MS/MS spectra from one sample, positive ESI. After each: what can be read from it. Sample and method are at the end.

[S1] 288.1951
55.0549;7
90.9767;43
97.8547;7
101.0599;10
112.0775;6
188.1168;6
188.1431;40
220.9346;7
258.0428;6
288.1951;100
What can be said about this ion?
Tentative composition C18H26NO2+. This scan alone may not settle the call. RT 3.9 min.

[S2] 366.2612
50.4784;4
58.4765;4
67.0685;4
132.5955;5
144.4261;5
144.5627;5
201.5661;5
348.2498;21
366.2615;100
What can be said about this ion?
Tentative composition C19H37NNaO4+. This scan alone may not settle the call. RT 3.9 min.

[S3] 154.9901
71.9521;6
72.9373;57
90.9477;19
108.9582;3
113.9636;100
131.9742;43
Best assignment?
Reads as inorganic or metal-containing ion. Estimated probability 0.80. RT 3.9 min.

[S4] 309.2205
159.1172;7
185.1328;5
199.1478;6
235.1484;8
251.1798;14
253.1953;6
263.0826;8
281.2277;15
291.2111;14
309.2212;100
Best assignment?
Assigned ions: 291.2111 C22H27+, 251.1798 C19H23+, 235.1484 C18H19+. Tentative composition C22H29O+. Estimated probability 0.78. RT 4.0 min.

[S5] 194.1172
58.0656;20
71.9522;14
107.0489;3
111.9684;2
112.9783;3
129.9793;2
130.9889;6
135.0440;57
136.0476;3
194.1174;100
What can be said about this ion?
Fragments: 135.0440 C8H7O2+, 107.0489 C7H7O+, 58.0656 C3H8N+. C11H16NO2+; most likely C11H16NO2 as [M]+. No structure assigned. Estimated probability 0.81. RT 4.1 min.
Possible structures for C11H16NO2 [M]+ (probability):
  (4-carboxyphenyl)methyl-trimethylazanium, C[N+](C)(C)Cc1ccc(C(=O)O)cc1 (0.48)
  (3-carboxyphenyl)methyl-trimethylazanium, C[N+](C)(C)Cc1cccc(C(=O)O)c1 (0.03)
  none of these (0.49)

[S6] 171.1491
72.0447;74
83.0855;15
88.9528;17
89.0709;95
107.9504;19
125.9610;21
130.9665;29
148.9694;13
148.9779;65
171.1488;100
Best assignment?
C9H19N2O+; most likely C9H18N2O as [M+H]+. No structure assigned. Estimated probability 0.89. RT 4.1 min.
Possible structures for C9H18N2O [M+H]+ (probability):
  3-Cyclohexyl-1,1-dimethylurea, CN(C)C(=O)NC1CCCCC1 (0.50)
  none of these (0.50)

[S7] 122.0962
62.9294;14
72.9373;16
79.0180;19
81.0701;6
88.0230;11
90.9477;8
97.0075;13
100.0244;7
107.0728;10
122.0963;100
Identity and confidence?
The ion is C8H12N+. This scan alone may not settle the call. RT 4.1 min.

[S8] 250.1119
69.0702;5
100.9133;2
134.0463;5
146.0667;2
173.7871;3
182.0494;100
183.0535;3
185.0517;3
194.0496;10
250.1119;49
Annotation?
Peaks explained: 194.0496 C7H8N5S+, 182.0494 C6H8N5S+. [M+H]+ of C11H15N5S; best candidate, uncertain: N-(3-methylbut-2-enyl)-2-methylsulfanyl-7H-purin-6-amine, CSc1nc(NCC=C(C)C)c2[nH]cnc2n1. Estimated probability 0.62. RT 4.2 min.
Possible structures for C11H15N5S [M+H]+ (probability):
  N-(3-methylbut-2-enyl)-2-methylsulfanyl-7H-purin-6-amine, CSc1nc(NCC=C(C)C)c2[nH]cnc2n1 (0.62)
  none of these (0.38)

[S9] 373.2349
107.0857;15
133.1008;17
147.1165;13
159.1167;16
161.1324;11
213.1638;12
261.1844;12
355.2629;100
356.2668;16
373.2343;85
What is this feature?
Main product ions: 159.1167 C12H15+, 133.1008 C10H13+. Tentative composition C21H34NaO4+. RT 4.3 min.

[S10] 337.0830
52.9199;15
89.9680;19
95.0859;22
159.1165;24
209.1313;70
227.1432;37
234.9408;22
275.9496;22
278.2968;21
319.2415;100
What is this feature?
Tentative composition C18H18KO4+. Another ion of the same compound would help confirm this. RT 4.3 min.

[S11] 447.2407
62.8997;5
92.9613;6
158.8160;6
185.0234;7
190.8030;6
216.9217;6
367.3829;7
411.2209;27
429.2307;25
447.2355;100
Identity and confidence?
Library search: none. Candidate ion formulas, none certain: C25H36ClN2O3+ 0.28. Mass differences fit H2O to 429.2307, 2 H2O to 411.2209. RT 4.4 min.

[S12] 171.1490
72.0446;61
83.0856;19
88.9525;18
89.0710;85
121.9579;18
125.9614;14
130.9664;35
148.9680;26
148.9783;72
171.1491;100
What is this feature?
Assigned ions: 89.0710 C3H9N2O+, 72.0446 C3H6NO+. C9H19N2O+; most likely C9H18N2O as [M+H]+. No structure assigned. RT 4.4 min.

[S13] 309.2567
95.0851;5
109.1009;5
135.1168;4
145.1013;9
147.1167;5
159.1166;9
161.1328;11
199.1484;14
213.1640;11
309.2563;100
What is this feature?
Tentative composition C23H33+. Another ion of the same compound would help confirm this. Estimated probability 0.80. RT 4.5 min.

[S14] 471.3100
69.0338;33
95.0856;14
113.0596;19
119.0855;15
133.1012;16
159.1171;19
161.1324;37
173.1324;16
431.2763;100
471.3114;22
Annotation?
Tentative composition C29H43O5+. Estimated probability 0.83. RT 4.5 min.

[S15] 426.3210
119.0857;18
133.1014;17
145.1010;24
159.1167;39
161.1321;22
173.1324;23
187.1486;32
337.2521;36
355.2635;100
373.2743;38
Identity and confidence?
Main product ions: 355.2635 C24H35O2+, 159.1167 C12H15+. [M+NH4]+ of C24H40O5, probably Muricholic acid, CC(CCC(=O)O)C1CCC2C3C(O)C(O)C4CC(O)CCC4(C)C3CCC12C. Likely class: Steroids and steroid derivatives. Estimated probability 0.71. RT 4.5 min.
Possible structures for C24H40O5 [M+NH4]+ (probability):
  Muricholic acid, CC(CCC(=O)O)C1CCC2C3C(O)C(O)C4CC(O)CCC4(C)C3CCC12C (0.71)
  CC(CCC(=O)O)C1CCC2C3C(O)CC4CC(O)CCC4(C)C3C(O)CC12C (0.05)
  none of these (0.24)

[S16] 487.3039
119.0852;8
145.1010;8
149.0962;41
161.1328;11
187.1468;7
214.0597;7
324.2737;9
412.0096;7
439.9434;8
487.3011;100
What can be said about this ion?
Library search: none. No formula scored well. Fragments with one fitting formula: 161.1328 C12H17+, 149.0962 C10H13O+, 145.1010 C11H13+, 119.0852 C9H11+. RT 4.6 min.

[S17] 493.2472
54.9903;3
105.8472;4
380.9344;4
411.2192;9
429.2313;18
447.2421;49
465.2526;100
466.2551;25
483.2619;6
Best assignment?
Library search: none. Candidate ion formulas, none certain: C32H33N2O3+ 0.49; C23H41O9S+ 0.10. Mass differences fit CO to 465.2526, CH2O2 to 447.2421, CH2O2 + H2O to 429.2313. RT 4.7 min.

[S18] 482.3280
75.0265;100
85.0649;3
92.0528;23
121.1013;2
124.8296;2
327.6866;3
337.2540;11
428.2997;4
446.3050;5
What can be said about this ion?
Main product ions: 337.2540 C24H33O+, 92.0528 C3H10NS+, 75.0265 C3H7S+. Tentatively CSCCNC(=O)CCC(C)C1CCC2C3C(O)C(O)C4CC(O)CCC4(C)C3CCC12C or a related isomer (C27H47NO4S, [M+H]+). Likely class: Steroids and steroid derivatives. Estimated probability 0.52. RT 4.7 min.
Possible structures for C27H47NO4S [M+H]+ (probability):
  CSCCNC(=O)CCC(C)C1CCC2C3C(O)C(O)C4CC(O)CCC4(C)C3CCC12C (0.41)
  CSCCNC(=O)CCC(C)C1CCC2C3C(O)CC4CC(O)CCC4(C)C3CC(O)C12C (0.23)
  none of these (0.36)

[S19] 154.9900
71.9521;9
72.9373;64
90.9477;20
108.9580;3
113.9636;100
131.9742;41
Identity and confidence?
Reads as inorganic or metal-containing ion. Estimated probability 0.80. RT 4.7 min.

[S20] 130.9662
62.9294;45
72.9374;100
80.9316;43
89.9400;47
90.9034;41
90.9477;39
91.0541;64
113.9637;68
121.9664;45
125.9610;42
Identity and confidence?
Reads as inorganic or metal-containing ion. Estimated probability 0.80. RT 4.8 min.

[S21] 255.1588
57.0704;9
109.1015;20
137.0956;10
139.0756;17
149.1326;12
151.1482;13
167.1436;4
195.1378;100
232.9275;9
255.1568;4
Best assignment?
C14H23O4+; most likely C14H22O4 as [M+H]+. No structure assigned. Estimated probability 0.90. RT 4.8 min.

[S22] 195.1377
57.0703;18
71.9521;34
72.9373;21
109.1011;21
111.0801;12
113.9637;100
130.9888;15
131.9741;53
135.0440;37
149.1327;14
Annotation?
C12H19O2+; most likely C12H18O2 as [M+H]+. No structure assigned. Some main peaks are unassigned, so the spectrum may be mixed. RT 4.8 min.

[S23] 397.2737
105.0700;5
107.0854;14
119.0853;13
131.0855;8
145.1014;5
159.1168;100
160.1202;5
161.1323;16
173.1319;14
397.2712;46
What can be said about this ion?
Fragment formulas: 173.1319 C13H17+, 161.1323 C12H17+, 159.1168 C12H15+. Tentative composition C26H37O3+. Estimated probability 0.58. RT 4.8 min.

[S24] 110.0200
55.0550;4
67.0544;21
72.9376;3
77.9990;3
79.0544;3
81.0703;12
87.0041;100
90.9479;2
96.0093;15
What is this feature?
Reads as magnesium adduct ion (MgC2H4N3O+). This scan alone may not settle the call. Estimated probability 0.90. RT 4.8 min.

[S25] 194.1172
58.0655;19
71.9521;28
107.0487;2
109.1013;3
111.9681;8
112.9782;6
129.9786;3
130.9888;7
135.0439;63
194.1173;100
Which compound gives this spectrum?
C11H16NO2+; most likely C11H16NO2 as [M]+. No structure assigned. Estimated probability 0.81. RT 4.9 min.
Possible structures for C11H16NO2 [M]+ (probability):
  (4-carboxyphenyl)methyl-trimethylazanium, C[N+](C)(C)Cc1ccc(C(=O)O)cc1 (0.48)
  (3-carboxyphenyl)methyl-trimethylazanium, C[N+](C)(C)Cc1cccc(C(=O)O)c1 (0.03)
  none of these (0.49)

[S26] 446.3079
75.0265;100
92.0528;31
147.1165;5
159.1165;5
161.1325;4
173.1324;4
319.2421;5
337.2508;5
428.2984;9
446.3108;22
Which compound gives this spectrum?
Tentative composition C27H44NO2S+. Estimated probability 0.72. RT 4.9 min.
Possible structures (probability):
  CSCCNC(=O)CCC(C)C1CCC2C3C(O)C(O)C4CC(O)CCC4(C)C3CCC12C as [M+H-2H2O]+ (0.17)
  CSCCNC(=O)CCC(C)C1CCC2C3C(O)CC4CC(=O)CCC4(C)C3CCC12C as [M+H-H2O]+ (in silico) (0.06)
  none of these (0.77)

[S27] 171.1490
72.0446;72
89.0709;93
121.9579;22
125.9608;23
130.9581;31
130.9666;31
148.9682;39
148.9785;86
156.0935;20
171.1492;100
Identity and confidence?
C9H19N2O+; most likely C9H18N2O as [M+H]+. No structure assigned. RT 4.9 min.

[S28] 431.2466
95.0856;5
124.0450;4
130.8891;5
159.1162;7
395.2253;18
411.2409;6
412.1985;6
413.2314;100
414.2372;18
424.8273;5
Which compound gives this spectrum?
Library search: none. No formula scored well. Mass differences fit 2 H2O to 395.2253. Fragments with one fitting formula: 159.1162 C12H15+. RT 5.1 min.

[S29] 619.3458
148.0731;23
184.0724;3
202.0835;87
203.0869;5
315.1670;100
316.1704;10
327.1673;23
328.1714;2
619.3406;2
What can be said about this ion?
[M+Na]+ of C33H48N4O6, probably Stercobilinogen, CCC1C(=O)NC(Cc2[nH]c(Cc3[nH]c(CC4NC(=O)C(C)C4CC)c(C)c3CCC(=O)O)c(CCC(=O)O)c2C)C1C. Estimated probability 0.77. RT 5.2 min.
Possible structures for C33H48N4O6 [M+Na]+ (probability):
  Stercobilinogen, CCC1C(=O)NC(Cc2[nH]c(Cc3[nH]c(CC4NC(=O)C(C)C4CC)c(C)c3CCC(=O)O)c(CCC(=O)O)c2C)C1C (0.77)
  none of these (0.23)

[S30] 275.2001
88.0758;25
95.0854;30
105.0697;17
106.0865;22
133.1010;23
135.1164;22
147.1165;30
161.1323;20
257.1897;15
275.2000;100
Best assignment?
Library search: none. No formula scored well. Mass differences fit H2O to 257.1897. Fragments with one fitting formula: 161.1323 C12H17+, 147.1165 C11H15+, 135.1164 C10H15+, 133.1010 C10H13+, 105.0697 C8H9+, 95.0854 C7H11+. RT 5.2 min.

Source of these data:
Source: Rattus
Instrument: Q Exactive
Preparation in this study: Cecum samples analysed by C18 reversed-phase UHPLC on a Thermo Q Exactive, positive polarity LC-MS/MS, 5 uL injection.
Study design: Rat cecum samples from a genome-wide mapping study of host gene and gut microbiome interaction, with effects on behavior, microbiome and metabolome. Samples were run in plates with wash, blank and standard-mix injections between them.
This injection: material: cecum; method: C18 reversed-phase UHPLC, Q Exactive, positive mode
Data set: SEED - Rat Cecum
Accession: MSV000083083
